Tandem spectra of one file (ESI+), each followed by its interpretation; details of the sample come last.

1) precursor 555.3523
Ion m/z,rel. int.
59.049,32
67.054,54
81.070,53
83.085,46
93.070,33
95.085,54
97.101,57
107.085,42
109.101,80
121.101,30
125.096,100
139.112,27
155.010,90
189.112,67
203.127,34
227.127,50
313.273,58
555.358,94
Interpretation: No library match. No formula scored well. By mass alone: 139.112 C9H15O+, 109.101 C8H13+, 107.085 C8H11+, 97.101 C7H13+, 95.085 C7H11+, 93.070 C7H9+, 83.085 C6H11+, 81.070 C6H9+, 67.054 C5H7+, 59.049 C3H7O+. It comes off at 6.3 min.

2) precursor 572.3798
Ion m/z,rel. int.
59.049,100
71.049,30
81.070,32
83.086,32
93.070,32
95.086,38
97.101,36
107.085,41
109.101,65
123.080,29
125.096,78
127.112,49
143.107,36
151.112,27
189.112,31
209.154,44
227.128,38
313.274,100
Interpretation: Ion formula probably C30H54NO9+. This ion alone may not settle the call. (p = 0.71). It comes off at 6.3 min.
Peak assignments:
313.274 C19H37O3+
227.128 C12H19O4+
209.154 C13H21O2+
189.112 C9H17O4+
151.112 C10H15O+
143.107 C8H15O2+
127.112 C8H15O+
123.080 C8H11O+
109.101 C8H13+
107.085 C8H11+
97.101 C7H13+
95.086 C7H11+
93.070 C7H9+
83.086 C6H11+
81.070 C6H9+
71.049 C4H7O+
59.049 C3H7O+

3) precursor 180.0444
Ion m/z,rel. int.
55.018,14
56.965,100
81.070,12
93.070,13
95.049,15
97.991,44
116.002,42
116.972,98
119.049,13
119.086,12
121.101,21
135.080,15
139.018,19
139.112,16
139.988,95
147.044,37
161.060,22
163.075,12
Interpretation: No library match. No formula scored well. By mass alone: 55.018 C3H3O+. It comes off at 6.3 min.

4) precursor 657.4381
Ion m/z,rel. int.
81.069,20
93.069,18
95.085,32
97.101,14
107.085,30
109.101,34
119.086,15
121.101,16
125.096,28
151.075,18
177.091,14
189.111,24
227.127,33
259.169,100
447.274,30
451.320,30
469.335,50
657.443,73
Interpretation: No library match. No formula scored well. By mass alone: 119.086 C9H11+, 109.101 C8H13+, 107.085 C8H11+, 97.101 C7H13+, 95.085 C7H11+. It comes off at 6.4 min.

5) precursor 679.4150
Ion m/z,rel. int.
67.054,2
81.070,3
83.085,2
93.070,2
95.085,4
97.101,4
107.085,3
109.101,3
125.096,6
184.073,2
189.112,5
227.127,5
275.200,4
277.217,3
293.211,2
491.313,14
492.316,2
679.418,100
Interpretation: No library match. No formula scored well. By mass alone: 109.101 C8H13+, 107.085 C8H11+, 97.101 C7H13+, 95.085 C7H11+, 93.070 C7H9+, 83.085 C6H11+, 81.070 C6H9+, 67.054 C5H7+. It comes off at 6.4 min.

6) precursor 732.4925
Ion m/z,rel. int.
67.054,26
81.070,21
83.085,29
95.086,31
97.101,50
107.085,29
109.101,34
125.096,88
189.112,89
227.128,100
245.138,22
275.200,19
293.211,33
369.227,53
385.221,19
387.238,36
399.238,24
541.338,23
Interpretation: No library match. No formula scored well. By mass alone: 109.101 C8H13+, 107.085 C8H11+, 97.101 C7H13+, 95.086 C7H11+, 83.085 C6H11+, 81.070 C6H9+, 67.054 C5H7+. It comes off at 6.4 min.

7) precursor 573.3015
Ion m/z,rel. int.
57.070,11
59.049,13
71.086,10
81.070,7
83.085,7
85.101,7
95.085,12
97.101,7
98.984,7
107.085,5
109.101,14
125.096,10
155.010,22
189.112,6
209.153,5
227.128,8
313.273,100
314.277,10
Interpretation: A weak lead: LPI 16:0, C25H49O12P, [M+H]+. A better scan would help confirm this. (p = 0.57). It comes off at 6.4 min.
Peak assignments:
313.273 C19H37O3+
227.128 C12H19O4+
209.153 C13H21O2+
189.112 C9H17O4+
155.010 C3H8O5P+
109.101 C8H13+
107.085 C8H11+
98.984 H4O4P+
97.101 C7H13+
95.085 C7H11+
85.101 C6H13+
83.085 C6H11+
81.070 C6H9+
71.086 C5H11+
59.049 C3H7O+
57.070 C4H9+

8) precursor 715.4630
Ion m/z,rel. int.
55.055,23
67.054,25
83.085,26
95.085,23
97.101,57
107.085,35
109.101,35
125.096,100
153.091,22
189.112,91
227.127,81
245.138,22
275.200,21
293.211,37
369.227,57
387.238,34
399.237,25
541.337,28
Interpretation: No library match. Tentative formulas, best first: C38H67O12+ 0.67. Top candidate: [M+H]+ of C38H66O12. Assuming C38H67O12+: fragment formulas: 541.337 C29H49O9+, 399.237 C21H35O7+, 387.238 C20H35O7+, 369.227 C20H33O6+, 293.211 C18H29O3+, 275.200 C18H27O2+, 245.138 C12H21O5+, 227.127 C12H19O4+, 189.112 C9H17O4+, 153.091 C9H13O2+, 109.101 C8H13+, 107.085 C8H11+, 97.101 C7H13+, 95.085 C7H11+, 83.085 C6H11+, 67.054 C5H7+, 55.055 C4H7+. It comes off at 6.4 min.

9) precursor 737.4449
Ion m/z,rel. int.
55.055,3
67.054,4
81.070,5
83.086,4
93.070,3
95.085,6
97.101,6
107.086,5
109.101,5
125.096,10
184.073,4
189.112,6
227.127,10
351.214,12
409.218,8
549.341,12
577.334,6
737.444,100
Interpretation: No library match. Tentative formulas, best first: C38H66NaO12+ 0.24. By mass alone: 109.101 C8H13+, 107.086 C8H11+, 97.101 C7H13+, 95.085 C7H11+, 93.070 C7H9+, 83.086 C6H11+, 81.070 C6H9+, 67.054 C5H7+, 55.055 C4H7+. It comes off at 6.4 min.

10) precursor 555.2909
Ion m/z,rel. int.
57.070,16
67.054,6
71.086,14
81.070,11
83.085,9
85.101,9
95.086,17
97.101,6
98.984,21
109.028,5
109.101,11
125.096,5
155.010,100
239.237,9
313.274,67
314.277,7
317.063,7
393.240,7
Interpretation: Probably LPI 16:0, C25H49O12P, as [M+H-H2O]+. (p = 0.82). It comes off at 6.4 min.
Peak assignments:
393.240 C19H38O6P+
317.063 C9H18O10P+
313.274 C19H37O3+
239.237 C16H31O+
155.010 C3H8O5P+
109.101 C8H13+
109.028 C6H5O2+
98.984 H4O4P+
97.101 C7H13+
95.086 C7H11+
85.101 C6H13+
83.085 C6H11+
81.070 C6H9+
71.086 C5H11+
67.054 C5H7+
57.070 C4H9+

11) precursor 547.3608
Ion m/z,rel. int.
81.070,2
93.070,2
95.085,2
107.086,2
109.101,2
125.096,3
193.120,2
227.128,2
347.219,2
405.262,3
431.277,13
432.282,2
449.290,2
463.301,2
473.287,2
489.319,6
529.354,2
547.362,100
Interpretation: Ion C30H52NaO7+, likely [M+Na]+ of C30H52O7; structure open. Likely class: Prenol lipids. (p = 0.85). It comes off at 6.4 min.
Peak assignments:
547.362 C30H52NaO7+ (precursor)
489.319 C27H46NaO6+ (C3H6O lost)
473.287 C26H42NaO6+ (C4H10O lost)
449.290 C26H41O6+ (C4H11NaO lost)
431.277 C24H40NaO5+
405.262 C24H37O5+
347.219 C19H32NaO4+
227.128 C12H19O4+
193.120 C10H18NaO2+
109.101 C8H13+
107.086 C8H11+
95.085 C7H11+
93.070 C7H9+
81.070 C6H9+

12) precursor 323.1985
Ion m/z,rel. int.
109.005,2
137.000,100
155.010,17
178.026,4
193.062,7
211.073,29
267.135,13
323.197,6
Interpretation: Likely butyl 3-dibutoxyphosphorylpropanoate, CCCCOC(=O)CCP(=O)(OCCCC)OCCCC (C15H31O5P, [M+H]+). Likely class: Organic phosphonic acids and derivatives. (p = 0.72). It comes off at 6.4 min.
Peak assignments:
323.197 C15H32O5P+ (precursor)
267.135 C11H24O5P+ (C4H8 lost)
211.073 C7H16O5P+
193.062 C7H14O4P+
155.010 C3H8O5P+
137.000 C3H6O4P+
Chance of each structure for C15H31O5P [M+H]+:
butyl 3-dibutoxyphosphorylpropanoate, CCCCOC(=O)CCP(=O)(OCCCC)OCCCC 72%
something else 28%

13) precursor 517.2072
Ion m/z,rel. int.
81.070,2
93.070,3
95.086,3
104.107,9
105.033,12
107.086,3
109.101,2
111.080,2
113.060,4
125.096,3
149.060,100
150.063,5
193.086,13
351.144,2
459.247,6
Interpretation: Ion formula probably C27H33O10+. (p = 0.64). It comes off at 6.4 min.
Peak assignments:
193.086 C11H13O3+
149.060 C9H9O2+
113.060 C6H9O2+
105.033 C7H5O+
Chance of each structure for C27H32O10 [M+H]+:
O=C(CCCC(=O)OCCOCCOC(=O)c1ccccc1)OCCOCCOC(=O)c1ccccc1 (in silico) 11%
something else 89%

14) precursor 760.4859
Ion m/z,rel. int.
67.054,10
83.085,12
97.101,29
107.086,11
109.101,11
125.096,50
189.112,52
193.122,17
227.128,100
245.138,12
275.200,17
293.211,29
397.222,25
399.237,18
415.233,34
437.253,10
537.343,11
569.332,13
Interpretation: Ion C39H70NO13+, likely [M+NH4]+ of C39H66O13; structure open. (p = 0.88). It comes off at 6.4 min.
Peak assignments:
569.332 C30H49O10+
537.343 C30H49O8+
437.253 C24H37O7+
415.233 C21H35O8+
399.237 C21H35O7+
397.222 C21H33O7+
293.211 C18H29O3+
275.200 C18H27O2+
245.138 C12H21O5+
227.128 C12H19O4+
193.122 C12H17O2+
189.112 C9H17O4+
109.101 C8H13+
107.086 C8H11+
97.101 C7H13+
83.085 C6H11+
67.054 C5H7+

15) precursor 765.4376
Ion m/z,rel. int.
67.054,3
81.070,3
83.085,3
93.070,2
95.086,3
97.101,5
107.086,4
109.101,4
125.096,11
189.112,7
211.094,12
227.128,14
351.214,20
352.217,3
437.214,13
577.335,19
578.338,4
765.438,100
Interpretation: Ion C39H66NaO13+, likely [M+Na]+ of C39H66O13; structure open. (p = 0.81). It comes off at 6.4 min.
Peak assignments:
765.438 C39H66NaO13+ (precursor)
577.335 C30H50NaO9+
437.214 C21H34NaO8+
351.214 C18H32NaO5+
227.128 C12H19O4+
211.094 C9H16NaO4+
189.112 C9H17O4+
109.101 C8H13+
107.086 C8H11+
97.101 C7H13+
95.086 C7H11+
93.070 C7H9+
83.085 C6H11+
81.070 C6H9+
67.054 C5H7+

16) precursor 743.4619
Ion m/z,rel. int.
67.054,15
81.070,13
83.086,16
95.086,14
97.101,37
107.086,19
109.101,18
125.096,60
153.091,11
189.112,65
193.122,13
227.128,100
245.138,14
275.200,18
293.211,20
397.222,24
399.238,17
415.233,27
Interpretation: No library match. Tentative formulas, best first: C41H69NaO8P+ 0.47. By mass alone: 153.091 C9H13O2+, 109.101 C8H13+, 107.086 C8H11+, 97.101 C7H13+, 95.086 C7H11+, 83.086 C6H11+, 81.070 C6H9+, 67.054 C5H7+. It comes off at 6.4 min.

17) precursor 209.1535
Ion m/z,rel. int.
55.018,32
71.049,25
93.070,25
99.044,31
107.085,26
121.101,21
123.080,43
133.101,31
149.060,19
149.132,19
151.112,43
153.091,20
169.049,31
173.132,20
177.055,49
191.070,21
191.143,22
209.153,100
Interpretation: Ion C13H21O2+, likely [M+H]+ of C13H20O2; structure open. (p = 0.86). It comes off at 6.4 min.
Peak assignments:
209.153 C13H21O2+ (precursor)
191.143 C13H19O+ (H2O lost)
173.132 C13H17+ (2 H2O lost)
153.091 C9H13O2+ (C4H8 lost)
151.112 C10H15O+ (C3H6O lost)
149.132 C11H17+ (C2H4O2 lost)
133.101 C10H13+ (C3H8O2 lost)
123.080 C8H11O+ (C5H10O lost)
107.085 C8H11+
99.044 C5H7O2+
93.070 C7H9+
71.049 C4H7O+
55.018 C3H3O+

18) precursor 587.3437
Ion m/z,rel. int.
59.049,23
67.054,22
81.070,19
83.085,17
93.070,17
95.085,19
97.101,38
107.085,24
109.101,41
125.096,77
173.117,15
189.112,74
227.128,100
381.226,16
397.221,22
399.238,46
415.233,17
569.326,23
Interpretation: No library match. Tentative formulas, best first: C31H47N4O7+ 0.55; C30H51O11+ 0.12. Top candidate: [M+H]+ of C31H46N4O7. Assuming C31H47N4O7+: assigned ions: 415.233 C22H31N4O4+, 227.128 C12H19O4+, 189.112 C9H17O4+, 173.117 C9H17O3+, 109.101 C8H13+, 107.085 C8H11+, 97.101 C7H13+, 95.085 C7H11+, 93.070 C7H9+, 83.085 C6H11+, 81.070 C6H9+, 67.054 C5H7+, 59.049 C3H7O+. It comes off at 6.4 min.

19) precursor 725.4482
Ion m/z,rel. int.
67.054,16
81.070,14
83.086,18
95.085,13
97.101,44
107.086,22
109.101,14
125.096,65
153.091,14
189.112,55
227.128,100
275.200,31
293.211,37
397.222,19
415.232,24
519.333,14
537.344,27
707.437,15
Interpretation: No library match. Tentative formulas, best first: C39H65O12+ 0.54; C40H61N4O8+ 0.16. Top candidate: [M+H]+ of C39H64O12. Assuming C39H65O12+: main product ions: 707.437 C39H63O11+, 519.333 C30H47O7+, 415.232 C21H35O8+, 397.222 C21H33O7+, 293.211 C18H29O3+, 275.200 C18H27O2+, 227.128 C12H19O4+, 189.112 C9H17O4+, 153.091 C9H13O2+, 109.101 C8H13+, 107.086 C8H11+, 97.101 C7H13+, 95.085 C7H11+, 83.086 C6H11+, 81.070 C6H9+, 67.054 C5H7+. Precursor loses H2O to 707.437. It comes off at 6.5 min.

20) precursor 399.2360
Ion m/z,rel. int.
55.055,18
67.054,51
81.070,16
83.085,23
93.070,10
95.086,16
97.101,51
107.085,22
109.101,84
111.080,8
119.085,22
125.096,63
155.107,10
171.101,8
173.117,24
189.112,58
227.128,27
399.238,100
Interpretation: Ion C21H35O7+, likely [M+H]+ of C21H34O7; structure open. (p = 0.71). It comes off at 6.5 min.
Peak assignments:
399.238 C21H35O7+ (precursor)
227.128 C12H19O4+
189.112 C9H17O4+
173.117 C9H17O3+
171.101 C9H15O3+
155.107 C9H15O2+
119.085 C9H11+
111.080 C7H11O+
109.101 C8H13+
107.085 C8H11+
97.101 C7H13+
95.086 C7H11+
93.070 C7H9+
83.085 C6H11+
81.070 C6H9+
67.054 C5H7+
55.055 C4H7+

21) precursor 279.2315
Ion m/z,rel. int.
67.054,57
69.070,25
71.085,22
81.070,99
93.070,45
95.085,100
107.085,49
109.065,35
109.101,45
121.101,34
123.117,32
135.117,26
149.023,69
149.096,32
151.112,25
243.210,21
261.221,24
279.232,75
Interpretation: A weak lead: FA 18:2;O, C18H32O3, [M+H-H2O]+. (p = 0.53). It comes off at 6.5 min.
Peak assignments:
279.232 C18H31O2+ (precursor)
261.221 C18H29O+ (H2O lost)
243.210 C18H27+ (2 H2O lost)
151.112 C10H15O+
149.096 C10H13O+
135.117 C10H15+
123.117 C9H15+
109.101 C8H13+
109.065 C7H9O+
107.085 C8H11+
95.085 C7H11+
93.070 C7H9+
81.070 C6H9+
71.085 C5H11+
69.070 C5H9+
67.054 C5H7+

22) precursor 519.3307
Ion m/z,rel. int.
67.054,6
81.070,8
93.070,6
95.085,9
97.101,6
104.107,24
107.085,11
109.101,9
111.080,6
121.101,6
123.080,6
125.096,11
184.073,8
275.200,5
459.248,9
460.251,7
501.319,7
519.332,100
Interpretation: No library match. Tentative formulas, best first: C29H44N4NaO3+ 0.09. Precursor loses H2O to 501.319. By mass alone: 123.080 C8H11O+, 111.080 C7H11O+, 109.101 C8H13+, 107.085 C8H11+, 104.107 C5H14NO+, 97.101 C7H13+, 95.085 C7H11+, 93.070 C7H9+, 81.070 C6H9+, 67.054 C5H7+. Often a marker: 104.107 (choline); isomers are possible. It comes off at 6.5 min.

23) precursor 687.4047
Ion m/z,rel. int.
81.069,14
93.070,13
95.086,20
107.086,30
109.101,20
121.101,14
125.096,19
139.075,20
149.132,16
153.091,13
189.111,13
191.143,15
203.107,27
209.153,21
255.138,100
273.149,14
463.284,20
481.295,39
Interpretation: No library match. Tentative formulas, best first: C46H55O5+ 0.32. By mass alone: 153.091 C9H13O2+, 149.132 C11H17+, 139.075 C8H11O2+, 109.101 C8H13+, 107.086 C8H11+, 95.086 C7H11+, 93.070 C7H9+. It comes off at 6.5 min.

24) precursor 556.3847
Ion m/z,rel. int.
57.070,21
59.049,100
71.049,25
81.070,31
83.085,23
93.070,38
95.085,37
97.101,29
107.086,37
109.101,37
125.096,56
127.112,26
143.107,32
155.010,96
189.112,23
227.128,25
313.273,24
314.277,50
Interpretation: Ion formula probably C30H54NO8+. This ion alone may not settle the call. (p = 0.78). It comes off at 6.5 min.
Peak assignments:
313.273 C19H37O3+
227.128 C12H19O4+
189.112 C9H17O4+
143.107 C8H15O2+
127.112 C8H15O+
109.101 C8H13+
107.086 C8H11+
97.101 C7H13+
95.085 C7H11+
93.070 C7H9+
83.085 C6H11+
81.070 C6H9+
71.049 C4H7O+
59.049 C3H7O+
57.070 C4H9+

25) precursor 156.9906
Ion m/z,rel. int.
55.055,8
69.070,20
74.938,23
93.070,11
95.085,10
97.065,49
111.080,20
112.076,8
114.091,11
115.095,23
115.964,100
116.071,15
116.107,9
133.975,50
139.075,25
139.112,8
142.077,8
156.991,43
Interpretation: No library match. No formula scored well. It comes off at 6.5 min.

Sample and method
Source given for the study: built environment
MS platform: Q Exactive
Study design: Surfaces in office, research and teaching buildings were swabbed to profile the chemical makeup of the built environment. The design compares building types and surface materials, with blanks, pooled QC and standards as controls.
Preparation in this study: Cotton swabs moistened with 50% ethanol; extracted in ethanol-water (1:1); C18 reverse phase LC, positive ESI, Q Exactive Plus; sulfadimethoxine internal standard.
Extract: 50% ethanol
Method: C18 positive ESI Q Exactive Plus
Title: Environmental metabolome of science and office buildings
Tags: built environment
